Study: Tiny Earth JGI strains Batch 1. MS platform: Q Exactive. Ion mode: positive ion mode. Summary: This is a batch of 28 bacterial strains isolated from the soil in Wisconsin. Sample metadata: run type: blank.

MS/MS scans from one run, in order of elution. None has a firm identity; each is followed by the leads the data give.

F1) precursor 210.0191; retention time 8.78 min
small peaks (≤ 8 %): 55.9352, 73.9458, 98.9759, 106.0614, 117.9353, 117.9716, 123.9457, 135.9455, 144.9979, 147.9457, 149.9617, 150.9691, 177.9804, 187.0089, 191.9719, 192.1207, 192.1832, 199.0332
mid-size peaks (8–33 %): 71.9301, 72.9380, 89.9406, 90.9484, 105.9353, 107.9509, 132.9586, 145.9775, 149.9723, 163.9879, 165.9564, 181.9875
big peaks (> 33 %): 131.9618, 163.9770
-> Likely inorganic or metal-containing ion.

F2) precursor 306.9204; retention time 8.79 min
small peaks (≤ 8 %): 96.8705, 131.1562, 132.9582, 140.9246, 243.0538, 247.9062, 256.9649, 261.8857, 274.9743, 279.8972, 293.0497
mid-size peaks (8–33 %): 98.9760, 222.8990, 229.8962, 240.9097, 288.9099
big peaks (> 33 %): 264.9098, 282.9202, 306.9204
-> Likely inorganic or metal-containing ion.

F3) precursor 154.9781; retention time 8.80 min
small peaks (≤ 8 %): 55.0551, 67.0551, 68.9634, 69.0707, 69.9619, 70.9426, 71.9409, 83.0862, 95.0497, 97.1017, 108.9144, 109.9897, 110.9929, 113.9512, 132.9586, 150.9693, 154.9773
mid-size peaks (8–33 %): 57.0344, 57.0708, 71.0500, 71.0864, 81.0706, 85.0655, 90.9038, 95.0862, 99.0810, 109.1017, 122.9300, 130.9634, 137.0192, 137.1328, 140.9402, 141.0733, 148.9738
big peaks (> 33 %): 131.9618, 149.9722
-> Unknown.

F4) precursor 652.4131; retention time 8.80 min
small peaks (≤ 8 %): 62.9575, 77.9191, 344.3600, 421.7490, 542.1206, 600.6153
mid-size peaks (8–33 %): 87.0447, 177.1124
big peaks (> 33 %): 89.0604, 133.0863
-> Likely HO-PEG14-OH, OCCOCCOCCOCCOCCOCCOCCOCCOCCOCCOCCOCCOCCOCCO (C28H58O15, [M+NH4]+). Likely class: Organooxygen compounds.
Chance of each structure for C28H58O15 [M+NH4]+: 0.85 HO-PEG14-OH, OCCOCCOCCOCCOCCOCCOCCOCCOCCOCCOCCOCCOCCOCCO | 0.15 not listed
Fragment ions: 87.0447 C4H7O2+ | 89.0604 C4H9O2+ | 133.0863 C6H13O3+ | 177.1124 C8H17O4+

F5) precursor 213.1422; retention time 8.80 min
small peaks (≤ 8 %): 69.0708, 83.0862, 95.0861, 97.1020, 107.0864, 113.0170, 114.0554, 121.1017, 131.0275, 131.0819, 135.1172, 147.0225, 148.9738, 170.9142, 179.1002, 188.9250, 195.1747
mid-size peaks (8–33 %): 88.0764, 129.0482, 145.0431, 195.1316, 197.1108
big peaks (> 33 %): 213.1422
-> Mass differences fit H2O to 195.1316. Fragments with one fitting formula: 97.1020 C7H13+.

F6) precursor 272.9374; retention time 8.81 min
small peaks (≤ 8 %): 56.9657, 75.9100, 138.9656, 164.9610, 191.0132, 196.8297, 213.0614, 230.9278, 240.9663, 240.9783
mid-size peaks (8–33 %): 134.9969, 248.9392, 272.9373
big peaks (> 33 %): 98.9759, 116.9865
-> Likely inorganic or metal-containing ion.

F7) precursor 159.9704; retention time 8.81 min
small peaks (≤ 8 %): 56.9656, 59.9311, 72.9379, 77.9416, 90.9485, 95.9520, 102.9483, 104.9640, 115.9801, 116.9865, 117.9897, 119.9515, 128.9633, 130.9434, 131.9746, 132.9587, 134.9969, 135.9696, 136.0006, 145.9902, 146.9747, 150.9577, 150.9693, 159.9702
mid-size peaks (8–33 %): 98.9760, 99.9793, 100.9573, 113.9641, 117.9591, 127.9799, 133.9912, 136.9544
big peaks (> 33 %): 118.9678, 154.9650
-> Likely inorganic or metal-containing ion.

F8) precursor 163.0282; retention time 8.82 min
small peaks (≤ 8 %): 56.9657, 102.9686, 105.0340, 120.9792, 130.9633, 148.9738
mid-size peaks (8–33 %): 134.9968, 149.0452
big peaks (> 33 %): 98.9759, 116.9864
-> Likely inorganic or metal-containing ion.

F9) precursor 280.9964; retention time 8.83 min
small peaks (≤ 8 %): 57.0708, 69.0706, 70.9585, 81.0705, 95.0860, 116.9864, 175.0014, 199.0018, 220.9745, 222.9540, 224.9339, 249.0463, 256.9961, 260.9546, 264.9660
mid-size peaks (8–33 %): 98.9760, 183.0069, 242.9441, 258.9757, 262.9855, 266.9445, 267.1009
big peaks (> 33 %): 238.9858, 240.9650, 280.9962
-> Likely inorganic or metal-containing ion.

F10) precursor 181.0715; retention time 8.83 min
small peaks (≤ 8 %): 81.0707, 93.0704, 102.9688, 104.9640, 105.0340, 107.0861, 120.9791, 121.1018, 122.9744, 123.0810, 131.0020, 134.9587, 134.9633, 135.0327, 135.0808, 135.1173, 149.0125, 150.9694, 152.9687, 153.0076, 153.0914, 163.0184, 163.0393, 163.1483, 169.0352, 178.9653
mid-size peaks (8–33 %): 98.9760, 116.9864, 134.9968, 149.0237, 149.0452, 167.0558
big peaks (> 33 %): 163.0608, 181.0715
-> Mass differences fit H2O to 163.0608, CH4O to 149.0452. Fragments with one fitting formula: 163.0608 C6H11O5+, 149.0452 C5H9O5+. Often a marker: 163.0608 (hexose oxonium); isomers are possible.

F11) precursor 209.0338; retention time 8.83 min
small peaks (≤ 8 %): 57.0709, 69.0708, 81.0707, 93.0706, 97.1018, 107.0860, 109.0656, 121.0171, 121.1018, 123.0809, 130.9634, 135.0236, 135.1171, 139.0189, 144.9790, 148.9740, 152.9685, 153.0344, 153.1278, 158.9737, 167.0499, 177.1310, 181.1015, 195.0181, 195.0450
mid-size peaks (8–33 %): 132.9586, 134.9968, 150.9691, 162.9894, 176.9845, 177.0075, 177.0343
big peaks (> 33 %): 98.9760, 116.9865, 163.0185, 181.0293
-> Reads as calcium adduct ion (CaC6H12NO3Na+).

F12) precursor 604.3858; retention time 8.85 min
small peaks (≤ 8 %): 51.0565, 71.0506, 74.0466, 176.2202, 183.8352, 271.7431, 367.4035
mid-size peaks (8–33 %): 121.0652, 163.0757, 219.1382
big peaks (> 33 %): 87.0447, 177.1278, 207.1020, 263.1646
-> Likely Cc1cc(CCC(=O)OCCOCCOCCOC(=O)CCc2cc(C)c(O)c(C(C)(C)C)c2)cc(C(C)(C)C)c1O (C34H50O8, [M+NH4]+). Likely class: Benzene and substituted derivatives.
Chance of each structure for C34H50O8 [M+NH4]+: 0.72 Cc1cc(CCC(=O)OCCOCCOCCOC(=O)CCc2cc(C)c(O)c(C(C)(C)C)c2)cc(C(C)(C)C)c1O | 0.28 not listed
Fragment ions: 87.0447 C4H7O2+ | 121.0652 C8H9O+ | 163.0757 C10H11O2+ | 177.1278 C12H17O+ | 207.1020 C12H15O3+ | 219.1382 C14H19O2+ | 263.1646 C16H23O3+

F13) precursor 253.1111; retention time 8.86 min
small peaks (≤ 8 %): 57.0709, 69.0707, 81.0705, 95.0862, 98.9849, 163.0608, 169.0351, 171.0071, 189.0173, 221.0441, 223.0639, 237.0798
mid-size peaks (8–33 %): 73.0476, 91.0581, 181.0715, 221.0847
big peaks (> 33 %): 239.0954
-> Mass differences fit CH4O to 221.0847. Tentative formulas, best first: C10H21O5S+ 0.56. If right, neutral C10H20O5S, [M+H]+. Under C10H21O5S+: fragment formulas: 239.0954 C9H19O5S+, 221.0847 C9H17O4S+, 163.0608 C6H11O5+, 91.0581 C4H11S+.

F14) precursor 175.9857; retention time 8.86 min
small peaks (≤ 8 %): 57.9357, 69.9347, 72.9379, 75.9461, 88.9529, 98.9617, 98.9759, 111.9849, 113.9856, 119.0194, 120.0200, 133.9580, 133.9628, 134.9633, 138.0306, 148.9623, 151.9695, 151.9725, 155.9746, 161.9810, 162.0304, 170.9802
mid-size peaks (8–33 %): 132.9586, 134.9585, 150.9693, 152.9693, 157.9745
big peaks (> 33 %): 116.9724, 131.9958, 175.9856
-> Likely inorganic or metal-containing ion.

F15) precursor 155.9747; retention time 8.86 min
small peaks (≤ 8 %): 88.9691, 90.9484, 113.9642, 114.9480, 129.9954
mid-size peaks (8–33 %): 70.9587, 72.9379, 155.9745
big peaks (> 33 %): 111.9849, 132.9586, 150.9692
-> Likely inorganic or metal-containing ion.
